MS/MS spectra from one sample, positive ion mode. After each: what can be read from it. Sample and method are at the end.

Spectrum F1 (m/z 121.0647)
56.0500|7%
61.0401|2%
72.0812|2%
74.0601|9%
84.9598|25%
91.0541|20% <C7H7+ (loss of CH2O)>
93.0699|45% <C7H9+ (loss of CO)>
95.0490|13% <C6H7O+ (loss of C2H2)>
97.0076|20%
102.9702|6%
103.0541|36% <C8H7+ (loss of H2O)>
105.0699|10%
116.9662|8%
121.0649|100% <C8H9O+ (precursor)>
Annotation: The ion is C8H9O+. A better scan would help confirm this. Estimated probability 0.98. Eluted at 1.9 min.

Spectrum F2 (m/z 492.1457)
70.0654|27% <C4H8N+>
72.0811|7% <C4H10N+>
84.0443|6% <C4H6NO+>
84.0809|9% <C5H10N+>
86.0964|8% <C5H12N+>
120.0809|15% <C8H10N+>
129.1022|16% <C6H13N2O+>
135.0553|19% <C7H7N2O+>
168.1019|18% <C9H14NO2+>
182.0635|67% <C9H12NOS+>
283.1306|12% <C16H17N3O2+•>
316.1113|100% <C16H18N3O2S+>
317.1148|9%
492.1432|42% <C22H26N3O8S+ (precursor)>
Annotation: Ion formula probably C22H26N3O8S+. Estimated probability 0.70. Eluted at 2.3 min.
Ranked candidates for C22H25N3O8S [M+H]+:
  COc1c(C)cnc(CSc2nc3ccc(OC4OC(C(=O)O)C(O)C(O)C4O)cc3[nH]2)c1C (in silico), p=0.17
  other, p=0.83

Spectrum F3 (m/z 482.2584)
70.0654|9% <C4H8N+>
72.0810|3% <C4H10N+>
86.0966|5% <C5H12N+>
110.0713|3% <C5H8N3+>
227.1004|5% <C8H16N2NaO4+>
294.1787|6% <C13H25N3NaO3+>
310.1724|4% <C10H24N5O6+>
340.1847|13% <C14H27N3NaO5+>
365.2164|7% <C16H30N4NaO4+>
381.2113|5% <C16H30N4NaO5+>
411.2216|35% <C17H32N4NaO6+ (loss of C3H5NO)>
412.2267|3%
452.2501|4%
482.2592|100% <C20H37N5NaO7+ (precursor)>
Annotation: Ion formula probably C20H37N5NaO7+. Estimated probability 0.60. Eluted at 2.1 min.

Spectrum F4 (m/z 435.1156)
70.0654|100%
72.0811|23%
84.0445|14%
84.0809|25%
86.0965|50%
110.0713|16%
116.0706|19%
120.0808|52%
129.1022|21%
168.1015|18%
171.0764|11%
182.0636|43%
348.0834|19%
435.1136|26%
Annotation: Fragments with one fitting formula: 171.0764 C7H11N2O3+, 129.1022 C6H13N2O+, 120.0808 C8H10N+, 116.0706 C5H10NO2+, 110.0713 C5H8N3+, 86.0965 C5H12N+, 84.0809 C5H10N+, 84.0445 C4H6NO+, 72.0811 C4H10N+, 70.0654 C4H8N+. Formula candidates: C19H23N4O4S2+ 0.32. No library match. Eluted at 2.5 min.

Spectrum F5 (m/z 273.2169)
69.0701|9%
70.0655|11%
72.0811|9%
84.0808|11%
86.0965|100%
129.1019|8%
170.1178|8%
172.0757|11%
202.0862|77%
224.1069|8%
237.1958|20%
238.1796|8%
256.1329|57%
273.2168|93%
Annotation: C14H29N2O3+; most likely C14H28N2O3 as [M+H]+. No structure assigned. Eluted at 2.5 min.

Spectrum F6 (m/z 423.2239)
70.0655|27% <C4H8N+>
83.0605|30% <C4H7N2+>
84.0445|24% <C4H6NO+>
86.0965|100% <C5H12N+>
120.0808|30% <C8H10N+>
132.1019|84% <C6H14NO2+>
136.0758|84% <C8H10NO+>
202.0863|21% <C12H12NO2+>
246.1237|72% <C13H16N3O2+>
247.1073|64% <C13H15N2O3+>
264.1342|23% <C13H18N3O3+>
274.1187|20% <C14H16N3O3+>
379.1960|15%
405.2139|34% <C20H29N4O5+ (loss of H2O)>
Annotation: [M+H]+ of C20H30N4O6; a weak lead is Gln-Tyr-Ile, CCC(C)C(NC(=O)C(Cc1ccc(O)cc1)NC(=O)C(N)CCC(N)=O)C(=O)O or something close to it. Estimated probability 0.52. Eluted at 2.3 min.
Ranked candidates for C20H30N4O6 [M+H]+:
  Gln-Tyr-Leu, CC(C)CC(NC(=O)C(Cc1ccc(O)cc1)NC(=O)C(N)CCC(N)=O)C(=O)O, p=0.17
  Gln-Tyr-Ile, CCC(C)C(NC(=O)C(Cc1ccc(O)cc1)NC(=O)C(N)CCC(N)=O)C(=O)O, p=0.14
  other, p=0.69

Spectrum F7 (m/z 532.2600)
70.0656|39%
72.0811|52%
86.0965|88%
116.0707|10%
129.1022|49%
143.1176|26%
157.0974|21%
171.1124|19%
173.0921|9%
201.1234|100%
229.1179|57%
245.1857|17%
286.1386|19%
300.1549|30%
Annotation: Fragments with one fitting formula: 173.0921 C7H13N2O3+, 157.0974 C7H13N2O2+, 129.1022 C6H13N2O+, 116.0707 C5H10NO2+, 86.0965 C5H12N+, 72.0811 C4H10N+, 70.0656 C4H8N+. No formula scored well. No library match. Eluted at 2.0 min.

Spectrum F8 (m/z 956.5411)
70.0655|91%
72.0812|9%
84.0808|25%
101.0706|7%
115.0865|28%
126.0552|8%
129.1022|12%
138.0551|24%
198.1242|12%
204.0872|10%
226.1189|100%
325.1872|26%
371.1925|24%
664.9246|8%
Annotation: Fragments with one fitting formula: 138.0551 C7H8NO2+, 129.1022 C6H13N2O+, 126.0552 C6H8NO2+, 115.0865 C5H11N2O+, 101.0706 C4H9N2O+, 84.0808 C5H10N+, 72.0812 C4H10N+, 70.0655 C4H8N+. No formula scored well. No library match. Eluted at 2.3 min.

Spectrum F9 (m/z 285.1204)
70.0654|38% <C4H8N+>
72.0810|12% <C4H10N+>
84.0807|12% <C5H10N+>
86.0965|57% <C5H12N+>
110.0711|4%
116.0706|100% <C5H10NO2+>
117.0739|10%
129.1021|12% <C6H13N2O+>
143.1180|43% <C7H15N2O+>
171.1492|8%
Annotation: C14H18N2NaO3+; most likely C14H18N2O3 as [M+Na]+. No structure assigned. Estimated probability 0.72. Eluted at 1.8 min.
Ranked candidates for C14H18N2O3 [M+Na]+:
  Prolylyphenylalanine, O=C(O)C(Cc1ccccc1)NC(=O)C1CCCN1, p=0.20
  other, p=0.80

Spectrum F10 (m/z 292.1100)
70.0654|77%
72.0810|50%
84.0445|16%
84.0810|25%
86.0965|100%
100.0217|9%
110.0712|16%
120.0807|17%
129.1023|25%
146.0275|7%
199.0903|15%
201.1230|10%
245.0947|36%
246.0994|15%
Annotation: Fragments with one fitting formula: 120.0807 C8H10N+, 110.0712 C5H8N3+, 86.0965 C5H12N+, 84.0810 C5H10N+, 84.0445 C4H6NO+, 72.0810 C4H10N+, 70.0654 C4H8N+. No formula scored well. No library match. Eluted at 1.8 min.

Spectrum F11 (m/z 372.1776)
70.0654|98% <C4H8N+>
72.0811|33% <C4H10N+>
84.0445|51% <C4H6NO+>
84.0809|65% <C5H10N+>
86.0965|100% <C5H12N+>
88.0396|7% <C3H6NO2+>
102.0549|54% <C4H8NO2+>
110.0711|8% <C5H8N3+>
116.0702|8% <C5H10NO2+>
129.1024|68% <C6H13N2O+>
130.0501|39% <C5H8NO3+>
148.0603|88% <C5H10NO4+>
197.1288|50% <C10H17N2O2+>
261.0547|7%
Annotation: C16H26N3O7+; most likely C16H25N3O7 as [M+H]+. No structure assigned. Estimated probability 0.90. Eluted at 1.8 min.
Ranked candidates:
  CC(C)CC(NC(=O)C1CCC(=O)N1)C(=O)NC(CCC(=O)O)C(=O)O as [M+H]+ (in silico), p=0.15
  Glu-Leu-Glu, CC(C)CC(NC(=O)C(N)CCC(=O)O)C(=O)NC(CCC(=O)O)C(=O)O as [M+H-H2O]+, p=0.10
  other, p=0.75

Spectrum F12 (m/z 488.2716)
72.0810|45% <C4H10N+>
84.0445|7% <C4H6NO+>
86.0965|68% <C5H12N+>
102.0549|14% <C4H8NO2+>
132.1019|47% <C6H14NO2+>
143.1180|100% <C7H15N2O+>
169.0609|13% <C7H9N2O3+>
171.1128|60% <C8H15N2O2+>
187.0714|7% <C7H11N2O4+>
189.1233|12% <C8H17N2O3+>
254.1498|15% <C12H20N3O3+>
282.1446|6% <C13H20N3O4+>
300.1547|29% <C13H22N3O5+>
318.1656|11% <C13H24N3O6+>
Annotation: C21H38N5O8+; most likely C21H37N5O8 as [M+H]+. No structure assigned. Estimated probability 0.88. Eluted at 2.3 min.

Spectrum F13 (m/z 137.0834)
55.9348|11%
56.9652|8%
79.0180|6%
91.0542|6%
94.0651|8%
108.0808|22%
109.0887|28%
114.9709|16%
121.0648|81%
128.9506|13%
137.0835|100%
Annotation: Precursor loses CO to 109.0887. Fragments with one fitting formula: 121.0648 C8H9O+, 108.0808 C7H10N+, 94.0651 C6H8N+, 91.0542 C7H7+, 79.0180 C5H3O+. No formula scored well. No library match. Eluted at 1.8 min.

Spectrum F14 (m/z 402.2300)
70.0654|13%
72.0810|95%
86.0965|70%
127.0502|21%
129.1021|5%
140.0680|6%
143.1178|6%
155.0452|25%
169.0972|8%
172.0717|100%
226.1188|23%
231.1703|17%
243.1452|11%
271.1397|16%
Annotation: Fragments with one fitting formula: 172.0717 C6H10N3O3+, 169.0972 C8H13N2O2+, 155.0452 C6H7N2O3+, 143.1178 C7H15N2O+, 129.1021 C6H13N2O+, 127.0502 C5H7N2O2+, 86.0965 C5H12N+, 72.0810 C4H10N+, 70.0654 C4H8N+. No formula scored well. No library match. Eluted at 2.0 min.

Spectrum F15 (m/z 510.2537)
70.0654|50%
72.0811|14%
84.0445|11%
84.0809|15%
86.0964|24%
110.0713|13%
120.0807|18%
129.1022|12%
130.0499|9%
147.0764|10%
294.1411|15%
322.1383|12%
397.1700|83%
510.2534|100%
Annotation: Fragments with one fitting formula: 147.0764 C5H11N2O3+, 130.0499 C5H8NO3+, 129.1022 C6H13N2O+, 120.0807 C8H10N+, 110.0713 C5H8N3+, 86.0964 C5H12N+, 84.0809 C5H10N+, 84.0445 C4H6NO+, 72.0811 C4H10N+, 70.0654 C4H8N+. No formula scored well. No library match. Eluted at 2.3 min.

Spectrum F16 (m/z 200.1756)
69.0702|21% <C5H9+>
73.0651|17% <C4H9O+>
74.0967|12% <C4H12N+>
86.0965|29% <C5H12N+>
90.0914|27% <C4H12NO+>
128.9509|27%
132.1131|100% <C5H14N3O+ (loss of C5H8)>
135.9452|10%
146.9614|25%
154.0322|17%
155.9750|9%
158.0270|13%
158.9611|10%
200.1757|99% <C10H22N3O+ (precursor)>
Annotation: Ion formula probably C10H22N3O+. Estimated probability 0.59. Eluted at 1.9 min.

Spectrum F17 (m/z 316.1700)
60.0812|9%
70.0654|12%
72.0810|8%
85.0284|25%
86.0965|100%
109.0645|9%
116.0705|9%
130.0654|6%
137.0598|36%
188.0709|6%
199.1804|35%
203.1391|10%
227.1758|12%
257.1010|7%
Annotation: Fragments with one fitting formula: 130.0654 C9H8N+, 116.0705 C5H10NO2+, 86.0965 C5H12N+, 85.0284 C4H5O2+, 72.0810 C4H10N+, 70.0654 C4H8N+, 60.0812 C3H10N+. No formula scored well. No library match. Eluted at 1.8 min.

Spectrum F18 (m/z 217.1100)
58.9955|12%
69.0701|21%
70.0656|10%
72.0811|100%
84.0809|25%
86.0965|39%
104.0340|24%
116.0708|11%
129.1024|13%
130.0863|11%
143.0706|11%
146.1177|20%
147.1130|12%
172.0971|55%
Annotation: Fragments with one fitting formula: 129.1024 C6H13N2O+, 86.0965 C5H12N+, 84.0809 C5H10N+, 72.0811 C4H10N+, 70.0656 C4H8N+, 69.0701 C5H9+. No formula scored well. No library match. Eluted at 1.9 min.

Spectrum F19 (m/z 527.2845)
70.0654|71% <C4H8N+>
86.0964|100% <C5H12N+>
116.0703|18% <C5H10NO2+>
125.0709|14% <C6H9N2O+>
177.0546|21% <C10H9O3+>
195.0762|25% <C9H11N2O3+>
203.1026|61% <C8H15N2O4+>
212.1020|38% <C7H12N6O2+•>
220.1445|27% <C12H18N3O+>
265.1537|14%
266.1492|45% <C13H20N3O3+>
307.1753|8%
308.1602|40% <C15H22N3O4+>
325.1872|49% <C15H25N4O4+>
Annotation: Ion formula probably C23H39N6O8+. Estimated probability 0.78. Eluted at 1.9 min.

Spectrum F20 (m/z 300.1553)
70.0655|76% <C4H8N+>
72.0811|30% <C4H10N+>
84.0810|21% <C5H10N+>
86.0965|83% <C5H12N+>
89.0597|39% <C4H9O2+>
110.0715|25% <C5H8N3+>
113.0346|9% <C4H5N2O2+>
116.0708|52% <C5H10NO2+>
120.0811|21% <C8H10N+>
129.1026|30% <C6H13N2O+>
133.0858|17% <C6H13O3+>
141.1027|32% <C7H13N2O+>
169.0976|28% <C8H13N2O2+>
211.1076|100% <C10H15N2O3+ (loss of C3H7NO2)>
Annotation: C13H22N3O5+; most likely C13H21N3O5 as [M+H]+. No structure assigned. A better scan would help confirm this. Estimated probability 0.79. Eluted at 1.8 min.

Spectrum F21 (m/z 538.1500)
70.0653|4% <C4H8N+>
72.0811|10% <C4H10N+>
86.0966|7% <C5H12N+>
136.0758|33% <C8H10NO+>
151.0994|36% <C9H13NO+•>
165.0656|9% <C8H9N2O2+>
168.1019|32% <C9H14NO2+>
180.0480|28% <C9H10NOS+>
195.0220|10%
198.0584|100% <C9H12NO2S+>
204.0874|5% <C8H14NO5+>
454.1555|5%
Annotation: Ion formula probably C23H28N3O10S+. Estimated probability 0.58. Eluted at 1.8 min.

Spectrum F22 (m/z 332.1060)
72.0810|13% <C4H10N+>
86.0965|15% <C5H12N+>
135.0553|37% <C7H7N2O+>
138.0912|15% <C8H12NO+>
152.0698|8% <C8H10NO2+>
167.0941|8%
173.1284|15%
198.0582|100% <C9H12NO2S+>
239.1175|16% <C15H15N2O+ (loss of CH3NO2S)>
254.1173|54% <C16H16NO2+ (loss of H2N2OS)>
255.1208|21%
282.1098|9%
299.1251|20%
332.1060|84% <C16H18N3O3S+ (precursor)>
Annotation: C16H18N3O3S+; most likely C16H17N3O3S as [M+H]+. No structure assigned. Estimated probability 0.89. Eluted at 2.3 min.
Ranked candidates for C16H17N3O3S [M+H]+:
  COc1c(CO)cnc(CSc2nc3ccc(O)cc3[nH]2)c1C (in silico), p=0.15
  COc1c(C)cnc(CSc2nc3ccc(O)cc3[nH]2)c1OC, p=0.08
  other, p=0.77

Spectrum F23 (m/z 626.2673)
70.0654|11% <C4H8N+>
74.0603|16% <C3H8NO+>
86.0965|24% <C5H12N+>
136.0758|11% <C8H10NO+>
165.0549|8% <C9H9O3+>
171.0766|13% <C7H11N2O3+>
182.0812|23% <C9H12NO3+>
189.0871|13% <C7H13N2O4+>
197.1035|7% <C8H13N4O2+>
201.1233|100% <C9H17N2O3+>
217.0821|28% <C8H13N2O5+>
229.1184|45% <C10H17N2O4+>
297.1075|10% <C13H17N2O6+>
330.1657|10% <C14H24N3O6+>
Annotation: [M+H]+ of C27H39N5O12; a weak lead is CC(C)CC(NC(=O)C(N)CC(=O)O)C(=O)NC(C(=O)NC(CC(=O)O)C(=O)NC(Cc1ccc(O)cc1)C(=O)O)C(C)O or something close to it. Estimated probability 0.51. Eluted at 2.5 min.
Ranked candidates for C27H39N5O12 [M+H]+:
  CC(C)CC(NC(=O)C(N)CC(=O)O)C(=O)NC(C(=O)NC(CC(=O)O)C(=O)NC(Cc1ccc(O)cc1)C(=O)O)C(C)O, p=0.51
  other, p=0.49

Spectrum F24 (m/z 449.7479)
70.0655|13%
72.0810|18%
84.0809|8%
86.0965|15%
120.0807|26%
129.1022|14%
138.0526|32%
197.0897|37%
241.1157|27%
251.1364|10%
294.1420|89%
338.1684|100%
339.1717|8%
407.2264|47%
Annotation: Fragments with one fitting formula: 129.1022 C6H13N2O+, 120.0807 C8H10N+, 86.0965 C5H12N+, 84.0809 C5H10N+, 72.0810 C4H10N+, 70.0655 C4H8N+. No formula scored well. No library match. Eluted at 2.5 min.

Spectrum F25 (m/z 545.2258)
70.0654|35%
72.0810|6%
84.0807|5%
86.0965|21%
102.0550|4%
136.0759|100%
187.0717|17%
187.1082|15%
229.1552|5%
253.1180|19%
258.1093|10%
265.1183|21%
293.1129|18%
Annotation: Fragments with one fitting formula: 136.0759 C8H10NO+, 86.0965 C5H12N+, 84.0807 C5H10N+, 72.0810 C4H10N+, 70.0654 C4H8N+. Formula candidates: C29H34N2NaO7+ 0.13. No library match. Eluted at 1.9 min.

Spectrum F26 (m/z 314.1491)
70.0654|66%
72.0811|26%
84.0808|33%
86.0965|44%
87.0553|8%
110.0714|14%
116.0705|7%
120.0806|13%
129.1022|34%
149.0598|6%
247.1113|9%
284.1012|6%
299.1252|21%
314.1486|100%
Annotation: Fragments with one fitting formula: 129.1022 C6H13N2O+, 120.0806 C8H10N+, 116.0705 C5H10NO2+, 110.0714 C5H8N3+, 87.0553 C3H7N2O+, 86.0965 C5H12N+, 84.0808 C5H10N+, 72.0811 C4H10N+, 70.0654 C4H8N+. Formula candidates: C17H20N3O3+ 0.44. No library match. Eluted at 2.5 min.

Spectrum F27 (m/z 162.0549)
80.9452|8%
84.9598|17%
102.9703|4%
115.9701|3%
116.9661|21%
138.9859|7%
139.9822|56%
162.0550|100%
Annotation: Reads as magnesium adduct ion (MgC3H12N3OS+). Estimated probability 0.56. Eluted at 2.3 min.

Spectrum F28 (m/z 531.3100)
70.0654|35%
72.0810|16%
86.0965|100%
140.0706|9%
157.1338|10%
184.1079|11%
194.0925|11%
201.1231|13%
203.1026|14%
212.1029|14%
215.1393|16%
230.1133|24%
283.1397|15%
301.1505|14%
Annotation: Fragments with one fitting formula: 157.1338 C8H17N2O+, 140.0706 C7H10NO2+, 86.0965 C5H12N+, 72.0810 C4H10N+, 70.0654 C4H8N+. No formula scored well. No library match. Eluted at 2.4 min.

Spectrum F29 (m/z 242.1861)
84.0445|6% <C4H6NO+>
84.0809|19% <C5H10N+>
86.0965|20% <C5H12N+>
129.1022|100% <C6H13N2O+>
242.1862|11% <C12H24N3O2+ (precursor)>
Annotation: [M+H-H2O]+ of C12H25N3O3; a weak lead is isoleucyl-lysine, CCC(C)C(N)C(=O)NC(CCCCN)C(=O)O or something close to it. Estimated probability 0.50. Eluted at 2.0 min.
Ranked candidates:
  isoleucyl-lysine, CCC(C)C(N)C(=O)NC(CCCCN)C(=O)O as [M+H-H2O]+, p=0.08
  3-(4-aminobutyl)-6-(2-methylpropyl)piperazine-2,5-dione, CC(C)CC1NC(=O)C(CCCCN)NC1=O as [M+H]+, p=0.08
  other, p=0.84

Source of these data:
Sample origin: Homo sapiens
Instrument: Q Exactive
Preparation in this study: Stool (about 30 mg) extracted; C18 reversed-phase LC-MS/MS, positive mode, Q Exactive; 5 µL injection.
Material: feces
Method: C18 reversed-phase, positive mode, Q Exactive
Clinical group: inflammatory bowel disease
Data set: SEED - Hyperbaric
